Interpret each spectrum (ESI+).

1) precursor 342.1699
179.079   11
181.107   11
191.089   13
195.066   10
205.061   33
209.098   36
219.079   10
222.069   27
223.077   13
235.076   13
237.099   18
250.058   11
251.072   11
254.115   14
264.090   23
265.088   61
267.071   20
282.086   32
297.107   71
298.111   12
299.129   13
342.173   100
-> The ion is C20H24NO4+. Retention 1.9 min.

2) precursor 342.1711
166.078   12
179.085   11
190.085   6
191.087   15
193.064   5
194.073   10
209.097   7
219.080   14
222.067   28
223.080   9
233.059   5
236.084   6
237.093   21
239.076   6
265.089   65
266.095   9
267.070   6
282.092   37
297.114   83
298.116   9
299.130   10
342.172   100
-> The ion is C20H24NO4+. Class: Aporphines. Retention 1.9 min.
Ranked candidates for C20H23NO4 [M+H]+: Magnoflorine, COc1cc2c3c(c1[O-])-c1c(ccc(OC)c1O)CC3[N+](C)(C)CC2 0.30; something else 0.70
Peak formulas, by exact mass: 179.085 C14H11+ (loss of C6H13NO4); 190.085 C11H12NO2+ (loss of C9H12O2); 191.087 C15H11+ (loss of C5H13NO4); 193.064 C14H9O+ (loss of C6H15NO3); 209.097 C15H13O+ (loss of C5H11NO3); 237.093 C16H13O2+ (loss of C4H11NO2); 265.089 C17H13O3+ (loss of C3H11NO); 297.114 C18H17O4+ (loss of C2H7N); 299.130 C18H19O4+ (loss of C2H5N); 342.172 C20H24NO4+ precursor

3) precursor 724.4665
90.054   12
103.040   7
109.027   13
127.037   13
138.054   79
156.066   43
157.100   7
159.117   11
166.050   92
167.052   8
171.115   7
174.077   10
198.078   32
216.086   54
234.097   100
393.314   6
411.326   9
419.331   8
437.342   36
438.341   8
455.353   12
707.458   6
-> Tentatively COC(=O)CNC(=O)CC(C)(O)CC(=O)OC1C(O)CC2(C)C3=C(CCC2C1(C)C)C1(C)CCC(C(CO)CCC(O)C(C)(C)O)C1(C)C(O)C3 or a related isomer (C39H65NO11, [M+H]+). Retention 3.4 min.
Ranked candidates for C39H65NO11 [M+H]+: COC(=O)CNC(=O)CC(C)(O)CC(=O)OC1C(O)CC2(C)C3=C(CCC2C1(C)C)C1(C)CCC(C(CO)CCC(O)C(C)(C)O)C1(C)C(O)C3 0.40; Fasciculol F, COC(=O)CNC(=O)CC(C)(O)CC(=O)OC1CC2(C)C3=C(CCC2C(C)(C)C1O)C1(C)CCC(C(CO)CCC(O)C(C)(C)O)C1(C)C(O)C3 0.20; COC(=O)CNCC(=O)CC(O)CC(=O)OC1C(O)CC2(C)C3=C(CCC2C1(C)C)C1(C)CCC(C(CO)CCC(O)C(C)(C)O)C1(C)C(O)C3 0.05; something else 0.35
Peak formulas, by exact mass: 90.054 C3H8NO2+; 103.040 C4H7O3+; 109.027 C6H5O2+; 138.054 C7H8NO2+; 156.066 C7H10NO3+; 157.100 C12H13+; 159.117 C12H15+; 166.050 C8H8NO3+; 171.115 C13H15+; 174.077 C7H12NO4+; 198.078 C9H12NO4+; 216.086 C9H14NO5+; 234.097 C9H16NO6+; 393.314 C28H41O+; 411.326 C28H43O2+; 455.353 C30H47O3+

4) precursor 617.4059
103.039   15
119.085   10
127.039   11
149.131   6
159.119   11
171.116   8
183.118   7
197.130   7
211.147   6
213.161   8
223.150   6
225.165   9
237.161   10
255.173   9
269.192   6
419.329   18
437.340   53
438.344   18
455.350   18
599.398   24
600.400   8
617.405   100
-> Ion formula probably C36H57O8+. Retention 3.4 min.
Peak formulas, by exact mass: 103.039 C4H7O3+; 119.085 C9H11+; 127.039 C6H7O3+; 149.131 C11H17+; 171.116 C13H15+; 183.118 C14H15+; 197.130 C15H17+; 211.147 C16H19+; 213.161 C16H21+; 223.150 C17H19+; 225.165 C17H21+; 237.161 C18H21+; 255.173 C18H23O+; 269.192 C19H25O+; 419.329 C30H43O+ (loss of C6H14O7); 437.340 C30H45O2+ (loss of C6H12O6); 455.350 C30H47O3+ (loss of C6H10O5); 599.398 C36H55O7+ (loss of H2O); 617.405 C36H57O8+ precursor

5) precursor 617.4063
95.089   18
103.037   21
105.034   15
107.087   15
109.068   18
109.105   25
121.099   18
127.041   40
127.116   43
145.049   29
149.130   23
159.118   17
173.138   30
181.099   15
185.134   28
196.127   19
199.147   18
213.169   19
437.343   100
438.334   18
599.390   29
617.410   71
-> Ion formula probably C36H57O8+. Retention 3.7 min.
Ranked candidates for C36H56O8 [M+H]+: CC(C)(O)C=CCC(C(=O)O)C1CCC2(C)C3=C(CCC12C)C1(C)CCC(OC(=O)CC(C)(O)CC(=O)O)C(C)(C)C1CC3 0.22; Ganosinoside A, CC(C)=CCCC(C(=O)OC1OC(CO)C(O)C(O)C1O)C1CCC2(C)C3=C(CCC12C)C1(C)CCC(=O)C(C)(C)C1CC3 0.03; something else 0.75
Peak formulas, by exact mass: 103.037 C4H7O3+; 105.034 C7H5O+; 107.087 C8H11+; 127.041 C6H7O3+; 145.049 C6H9O4+; 159.118 C12H15+; 181.099 C14H13+; 185.134 C14H17+; 199.147 C15H19+; 437.343 C30H45O2+ (loss of C6H12O6); 599.390 C36H55O7+ (loss of H2O); 617.410 C36H57O8+ precursor

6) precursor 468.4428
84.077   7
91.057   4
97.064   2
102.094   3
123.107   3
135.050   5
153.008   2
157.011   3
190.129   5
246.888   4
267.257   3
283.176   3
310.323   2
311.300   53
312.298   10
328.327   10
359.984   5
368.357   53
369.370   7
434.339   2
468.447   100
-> Ion formula probably C29H58NO3+. Some main peaks are unassigned, so the spectrum may be mixed. Retention 4.4 min.

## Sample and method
MS platform: Maxis II HD Bruker q-TOF
Run details: run type: standard
Project: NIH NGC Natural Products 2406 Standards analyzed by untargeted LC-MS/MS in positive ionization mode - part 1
